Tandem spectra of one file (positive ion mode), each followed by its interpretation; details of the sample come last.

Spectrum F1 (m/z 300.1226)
mz=81.070; int=6.2; ann=C6H9+
mz=89.060; int=15.7
mz=95.086; int=5.3; ann=C7H11+
mz=107.086; int=5.1; ann=C8H11+
mz=109.102; int=4.7; ann=C8H13+
mz=123.044; int=5.5; ann=C7H7O2+
mz=133.065; int=26.6; ann=C9H9O+
mz=133.086; int=7.2
mz=138.055; int=36.8; ann=C7H8NO2+
mz=180.065; int=6.5; ann=C9H10NO3+
mz=258.112; int=100.0; ann=C15H16NO3+
mz=259.116; int=16.5
mz=283.175; int=6.3
mz=300.124; int=21.8; ann=precursor
Interpretation: Likely formula C17H17NO4 ([M+H]+, ion C17H18NO4+). It comes off at 199 s.

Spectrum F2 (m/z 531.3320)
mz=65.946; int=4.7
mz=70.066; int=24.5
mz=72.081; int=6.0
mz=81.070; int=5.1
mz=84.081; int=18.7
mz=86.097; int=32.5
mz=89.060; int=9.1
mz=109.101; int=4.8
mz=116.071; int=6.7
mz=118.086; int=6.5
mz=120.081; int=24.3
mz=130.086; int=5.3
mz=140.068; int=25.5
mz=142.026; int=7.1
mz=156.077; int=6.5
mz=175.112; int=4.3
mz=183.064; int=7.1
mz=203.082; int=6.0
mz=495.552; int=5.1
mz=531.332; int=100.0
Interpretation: Fragments with one fitting formula: 156.077 C6H10N3O2+, 120.081 C8H10N+, 118.086 C5H12NO2+, 116.071 C5H10NO2+, 109.101 C8H13+, 89.060 C4H9O2+, 86.097 C5H12N+, 84.081 C5H10N+, 81.070 C6H9+, 72.081 C4H10N+, 70.066 C4H8N+. It comes off at 192 s.

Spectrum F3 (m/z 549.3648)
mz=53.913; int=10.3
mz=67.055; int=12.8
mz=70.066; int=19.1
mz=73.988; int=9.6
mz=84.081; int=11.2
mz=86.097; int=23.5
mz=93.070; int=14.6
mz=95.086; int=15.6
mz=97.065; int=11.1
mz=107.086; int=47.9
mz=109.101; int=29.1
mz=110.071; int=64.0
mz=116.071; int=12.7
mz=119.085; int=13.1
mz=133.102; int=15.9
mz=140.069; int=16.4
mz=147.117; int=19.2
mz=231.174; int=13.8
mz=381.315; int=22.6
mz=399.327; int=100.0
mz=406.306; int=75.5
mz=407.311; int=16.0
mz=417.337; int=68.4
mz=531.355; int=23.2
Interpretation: Formula candidates: C29H49N4O6+, score 0.35. Precursor loses H2O to 531.355. Fragments with one fitting formula: 147.117 C11H15+, 133.102 C10H13+, 119.085 C9H11+, 116.071 C5H10NO2+, 109.101 C8H13+, 107.086 C8H11+, 97.065 C6H9O+, 95.086 C7H11+, 93.070 C7H9+, 86.097 C5H12N+, 84.081 C5H10N+, 70.066 C4H8N+, 67.055 C5H7+. It comes off at 214 s.

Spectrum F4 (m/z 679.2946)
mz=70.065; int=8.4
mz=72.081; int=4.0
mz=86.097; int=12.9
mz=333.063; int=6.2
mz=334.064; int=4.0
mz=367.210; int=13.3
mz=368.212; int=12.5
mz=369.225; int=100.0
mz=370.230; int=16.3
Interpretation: Fragments with one fitting formula: 86.097 C5H12N+, 70.065 C4H8N+. It comes off at 189 s.

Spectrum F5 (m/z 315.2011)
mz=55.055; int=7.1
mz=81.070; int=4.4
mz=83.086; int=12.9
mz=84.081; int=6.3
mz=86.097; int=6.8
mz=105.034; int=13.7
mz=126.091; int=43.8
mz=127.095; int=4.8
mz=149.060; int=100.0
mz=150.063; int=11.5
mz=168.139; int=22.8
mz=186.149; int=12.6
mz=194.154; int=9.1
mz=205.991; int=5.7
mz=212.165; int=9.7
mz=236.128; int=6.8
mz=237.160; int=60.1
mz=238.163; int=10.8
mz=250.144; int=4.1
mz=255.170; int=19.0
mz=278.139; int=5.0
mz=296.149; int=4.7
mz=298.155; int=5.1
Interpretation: Fragments with one fitting formula: 86.097 C5H12N+, 84.081 C5H10N+, 83.086 C6H11+, 55.055 C4H7+. It comes off at 169 s.

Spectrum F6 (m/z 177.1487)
mz=58.066; int=13.2
mz=59.050; int=100.0; ann=C3H7O+
mz=91.054; int=6.4
mz=119.049; int=32.8
Interpretation: Likely formula C9H20O3 ([M+H]+, ion C9H21O3+). It comes off at 173 s.
Structure candidates for C9H20O3 [M+H]+, most likely first: 1-(1-propoxypropan-2-yloxy)propan-2-ol, CCCOCC(C)OCC(C)O 0.21; something else 0.79

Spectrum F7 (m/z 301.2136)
mz=67.055; int=8.5; ann=C5H7+
mz=69.070; int=8.2; ann=C5H9+
mz=70.065; int=10.3; ann=C4H8N+
mz=72.081; int=4.8; ann=C4H10N+
mz=82.065; int=45.2; ann=C5H8N+
mz=84.081; int=100.0; ann=C5H10N+
mz=86.097; int=17.8; ann=C5H12N+
mz=89.060; int=12.8
mz=93.070; int=11.7; ann=C7H9+
mz=95.086; int=20.3; ann=C7H11+
mz=107.086; int=4.6; ann=C8H11+
mz=109.101; int=9.1; ann=C8H13+
mz=119.086; int=9.0; ann=C9H11+
mz=125.096; int=12.0; ann=C8H13O+
mz=130.086; int=32.6; ann=C6H12NO2+
mz=133.086; int=9.8
mz=137.096; int=11.1; ann=C9H13O+
mz=154.123; int=15.5; ann=C9H16NO+
mz=155.107; int=29.1; ann=C9H15O2+
mz=198.148; int=4.3; ann=C11H20NO2+
mz=219.186; int=11.1; ann=C14H23N2+
mz=223.145; int=27.5; ann=C12H19N2O2+
mz=237.197; int=34.4; ann=C14H25N2O+
mz=238.200; int=10.3
mz=241.156; int=14.1; ann=C12H21N2O3+
mz=283.201; int=81.5; ann=C15H27N2O3+
mz=284.203; int=12.4
mz=301.213; int=14.7; ann=precursor
Interpretation: Likely formula C15H28N2O4 ([M+H]+, ion C15H29N2O4+). It comes off at 149 s.

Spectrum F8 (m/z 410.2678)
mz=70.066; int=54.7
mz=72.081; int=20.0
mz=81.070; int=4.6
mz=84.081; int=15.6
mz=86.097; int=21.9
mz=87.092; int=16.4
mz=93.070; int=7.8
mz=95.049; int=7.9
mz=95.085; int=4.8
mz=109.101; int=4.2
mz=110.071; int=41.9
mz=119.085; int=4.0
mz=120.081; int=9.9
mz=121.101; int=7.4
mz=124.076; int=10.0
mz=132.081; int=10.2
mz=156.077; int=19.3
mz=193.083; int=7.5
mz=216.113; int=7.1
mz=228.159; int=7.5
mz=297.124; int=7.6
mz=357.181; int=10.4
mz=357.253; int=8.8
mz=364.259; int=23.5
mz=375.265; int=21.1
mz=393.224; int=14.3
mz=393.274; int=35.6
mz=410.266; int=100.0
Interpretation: Fragments with one fitting formula: 132.081 C9H10N+, 120.081 C8H10N+, 119.085 C9H11+, 109.101 C8H13+, 95.085 C7H11+, 93.070 C7H9+, 87.092 C4H11N2+, 86.097 C5H12N+, 84.081 C5H10N+, 81.070 C6H9+, 72.081 C4H10N+, 70.066 C4H8N+. It comes off at 168 s.

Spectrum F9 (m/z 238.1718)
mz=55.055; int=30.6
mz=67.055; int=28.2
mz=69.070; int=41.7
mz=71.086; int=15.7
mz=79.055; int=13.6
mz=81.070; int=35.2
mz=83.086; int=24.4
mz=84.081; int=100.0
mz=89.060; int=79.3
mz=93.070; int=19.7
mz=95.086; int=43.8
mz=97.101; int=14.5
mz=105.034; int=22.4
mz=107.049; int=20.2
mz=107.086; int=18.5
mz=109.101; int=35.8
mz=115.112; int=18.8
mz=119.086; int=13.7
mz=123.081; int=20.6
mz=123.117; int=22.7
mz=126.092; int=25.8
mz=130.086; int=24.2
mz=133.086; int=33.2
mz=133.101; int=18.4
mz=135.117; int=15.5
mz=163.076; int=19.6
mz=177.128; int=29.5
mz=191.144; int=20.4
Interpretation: Not annotated. It comes off at 181 s.

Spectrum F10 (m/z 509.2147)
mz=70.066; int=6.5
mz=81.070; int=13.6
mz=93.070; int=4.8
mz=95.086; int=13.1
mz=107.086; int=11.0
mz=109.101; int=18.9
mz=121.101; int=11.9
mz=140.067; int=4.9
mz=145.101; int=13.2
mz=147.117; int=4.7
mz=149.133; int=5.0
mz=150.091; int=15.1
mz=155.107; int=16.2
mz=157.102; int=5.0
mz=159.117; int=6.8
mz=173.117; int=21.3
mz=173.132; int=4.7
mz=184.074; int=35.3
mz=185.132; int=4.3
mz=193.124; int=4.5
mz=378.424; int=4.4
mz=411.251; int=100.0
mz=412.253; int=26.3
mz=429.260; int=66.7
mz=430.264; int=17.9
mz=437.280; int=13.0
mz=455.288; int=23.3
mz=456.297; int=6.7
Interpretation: Precursor loses SO3 to 429.260. Fragments with one fitting formula: 159.117 C12H15+, 155.107 C9H15O2+, 145.101 C11H13+, 109.101 C8H13+, 107.086 C8H11+, 95.086 C7H11+, 81.070 C6H9+, 70.066 C4H8N+. It comes off at 219 s.

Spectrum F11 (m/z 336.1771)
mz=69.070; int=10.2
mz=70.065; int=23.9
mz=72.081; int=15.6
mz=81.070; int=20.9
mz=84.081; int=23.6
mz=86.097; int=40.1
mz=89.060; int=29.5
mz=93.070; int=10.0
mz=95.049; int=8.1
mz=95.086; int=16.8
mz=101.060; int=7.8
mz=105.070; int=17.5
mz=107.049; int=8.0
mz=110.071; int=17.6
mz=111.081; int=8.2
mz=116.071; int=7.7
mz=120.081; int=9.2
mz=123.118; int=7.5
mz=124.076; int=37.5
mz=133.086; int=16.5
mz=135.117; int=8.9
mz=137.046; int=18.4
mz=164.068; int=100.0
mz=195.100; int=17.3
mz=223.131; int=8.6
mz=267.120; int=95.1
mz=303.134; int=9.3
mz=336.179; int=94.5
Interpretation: Formula candidates: C13H26N3O7+, score 0.09. Fragments with one fitting formula: 135.117 C10H15+, 123.118 C9H15+, 120.081 C8H10N+, 116.071 C5H10NO2+, 105.070 C8H9+, 95.086 C7H11+, 93.070 C7H9+, 89.060 C4H9O2+, 86.097 C5H12N+, 84.081 C5H10N+, 81.070 C6H9+, 72.081 C4H10N+, 70.065 C4H8N+, 69.070 C5H9+. It comes off at 157 s.

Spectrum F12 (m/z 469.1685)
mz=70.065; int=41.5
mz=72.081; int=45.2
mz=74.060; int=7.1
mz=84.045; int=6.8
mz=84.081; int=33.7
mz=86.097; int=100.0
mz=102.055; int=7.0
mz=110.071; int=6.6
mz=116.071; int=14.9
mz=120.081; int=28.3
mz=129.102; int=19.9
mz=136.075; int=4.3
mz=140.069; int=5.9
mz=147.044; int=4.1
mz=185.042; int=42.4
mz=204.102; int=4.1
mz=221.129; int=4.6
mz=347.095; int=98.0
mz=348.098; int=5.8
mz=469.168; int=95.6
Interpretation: Fragments with one fitting formula: 120.081 C8H10N+, 116.071 C5H10NO2+, 102.055 C4H8NO2+, 86.097 C5H12N+, 84.081 C5H10N+, 84.045 C4H6NO+, 74.060 C3H8NO+, 72.081 C4H10N+, 70.065 C4H8N+. It comes off at 146 s.

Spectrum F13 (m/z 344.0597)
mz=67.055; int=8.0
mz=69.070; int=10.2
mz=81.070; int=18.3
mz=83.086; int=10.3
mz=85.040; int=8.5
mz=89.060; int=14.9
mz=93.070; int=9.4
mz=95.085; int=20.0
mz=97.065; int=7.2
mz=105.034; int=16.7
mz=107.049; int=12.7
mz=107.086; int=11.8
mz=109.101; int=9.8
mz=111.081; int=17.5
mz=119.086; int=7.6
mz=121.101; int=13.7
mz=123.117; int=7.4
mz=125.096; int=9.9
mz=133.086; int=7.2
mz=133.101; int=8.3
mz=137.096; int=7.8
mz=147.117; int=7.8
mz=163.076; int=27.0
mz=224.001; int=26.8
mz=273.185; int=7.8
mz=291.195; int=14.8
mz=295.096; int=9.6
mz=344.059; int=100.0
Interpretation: Formula candidates: C11H15NNaO10+, score 0.13; C17H14NO5S+, score 0.12. Fragments with one fitting formula: 133.101 C10H13+, 123.117 C9H15+, 119.086 C9H11+, 109.101 C8H13+, 107.086 C8H11+, 95.085 C7H11+, 93.070 C7H9+, 89.060 C4H9O2+, 85.040 C3H5N2O+, 83.086 C6H11+, 81.070 C6H9+, 69.070 C5H9+, 67.055 C5H7+. It comes off at 205 s.

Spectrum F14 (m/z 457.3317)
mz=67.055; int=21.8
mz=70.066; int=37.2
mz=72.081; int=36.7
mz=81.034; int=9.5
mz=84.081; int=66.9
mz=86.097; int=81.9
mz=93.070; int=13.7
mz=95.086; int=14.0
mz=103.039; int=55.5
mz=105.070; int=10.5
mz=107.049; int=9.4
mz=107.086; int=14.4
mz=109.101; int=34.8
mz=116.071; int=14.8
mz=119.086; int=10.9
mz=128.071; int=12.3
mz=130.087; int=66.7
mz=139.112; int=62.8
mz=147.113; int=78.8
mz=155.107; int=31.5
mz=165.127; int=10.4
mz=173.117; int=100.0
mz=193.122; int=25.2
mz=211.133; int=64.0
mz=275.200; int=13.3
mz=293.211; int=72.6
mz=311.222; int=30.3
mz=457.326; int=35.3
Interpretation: Fragments with one fitting formula: 147.113 C6H15N2O2+, 119.086 C9H11+, 116.071 C5H10NO2+, 109.101 C8H13+, 107.086 C8H11+, 107.049 C7H7O+, 105.070 C8H9+, 103.039 C4H7O3+, 95.086 C7H11+, 93.070 C7H9+, 86.097 C5H12N+, 84.081 C5H10N+, 81.034 C5H5O+, 72.081 C4H10N+, 70.066 C4H8N+, 67.055 C5H7+. It comes off at 183 s.

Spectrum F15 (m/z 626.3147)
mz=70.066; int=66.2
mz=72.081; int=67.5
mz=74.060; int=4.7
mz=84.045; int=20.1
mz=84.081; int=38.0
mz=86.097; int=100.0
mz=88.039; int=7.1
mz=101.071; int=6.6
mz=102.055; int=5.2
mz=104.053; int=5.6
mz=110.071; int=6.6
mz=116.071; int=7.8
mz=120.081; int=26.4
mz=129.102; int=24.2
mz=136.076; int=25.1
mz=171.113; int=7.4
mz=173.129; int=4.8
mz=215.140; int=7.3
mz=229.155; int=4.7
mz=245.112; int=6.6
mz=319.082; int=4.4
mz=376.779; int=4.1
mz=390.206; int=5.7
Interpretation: Fragments with one fitting formula: 136.076 C8H10NO+, 120.081 C8H10N+, 116.071 C5H10NO2+, 102.055 C4H8NO2+, 101.071 C4H9N2O+, 88.039 C3H6NO2+, 86.097 C5H12N+, 84.081 C5H10N+, 84.045 C4H6NO+, 72.081 C4H10N+, 70.066 C4H8N+. It comes off at 157 s.

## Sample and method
Source: Mus musculus
Mass spectrometer: Q Exactive
Strain: C57BL/6N
Method: C18 UHPLC, Q Exactive, positive mode
Material: feces
Title: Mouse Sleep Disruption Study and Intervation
